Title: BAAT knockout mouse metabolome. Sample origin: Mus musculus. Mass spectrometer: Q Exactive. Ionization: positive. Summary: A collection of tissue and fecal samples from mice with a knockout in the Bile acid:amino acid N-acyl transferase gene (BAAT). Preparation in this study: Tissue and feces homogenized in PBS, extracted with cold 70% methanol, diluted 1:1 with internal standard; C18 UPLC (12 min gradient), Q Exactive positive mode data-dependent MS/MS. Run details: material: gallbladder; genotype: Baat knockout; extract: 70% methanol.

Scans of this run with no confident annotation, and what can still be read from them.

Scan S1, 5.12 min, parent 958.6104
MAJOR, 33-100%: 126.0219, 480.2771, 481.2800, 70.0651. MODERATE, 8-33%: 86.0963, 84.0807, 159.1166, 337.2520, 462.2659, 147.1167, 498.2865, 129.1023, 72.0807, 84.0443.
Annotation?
Low-mass fragments fit 159.1166 C12H15+, 147.1167 C11H15+, 129.1023 C6H13N2O+, 86.0963 C5H12N+, 84.0807 C5H10N+, 84.0443 C4H6NO+, 72.0807 C4H10N+, 70.0651 C4H8N+. No confident formula. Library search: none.

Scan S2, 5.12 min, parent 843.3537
MAJOR, 33-100%: 70.0651 [C4H8N+], 84.0806 [C5H10N+], 86.0965 [C5H12N+]. MODERATE, 8-33%: 84.0442 [C4H6NO+], 110.0712 [C5H8N3+], 129.1020 [C6H13N2O+], 72.0806 [C4H10N+], 56.0496 [C3H6N+], 120.0803 [C8H10N+], 130.0650 [C9H8N+], 159.0915 [C10H11N2+], 136.0755 [C8H10NO+], 102.0551 [C4H8NO2+], 91.0542 [C7H7+].
What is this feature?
Ion formula probably C46H52N4NaO10+. This ion alone may not settle the call. Confidence 0.56.

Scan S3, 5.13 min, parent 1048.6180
MAJOR, 33-100%: 480.2773 [C26H42NO5S+], 126.0219 [C2H8NO3S+]. MODERATE, 8-33%: 462.2654, 70.0651 [C4H8N+], 337.2524, 159.1169 [C12H15+], 498.2874, 84.0808 [C5H10N+], 161.1323 [C12H17+], 147.1169 [C11H15+], 119.0854 [C9H11+], 105.0698 [C8H9+], 86.0964 [C5H12N+]. MINOR, 0-8%: 95.0855 [C7H11+].
Which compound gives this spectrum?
Ion formula probably C52H94N3O14S2+. This ion alone may not settle the call. Confidence 0.87.
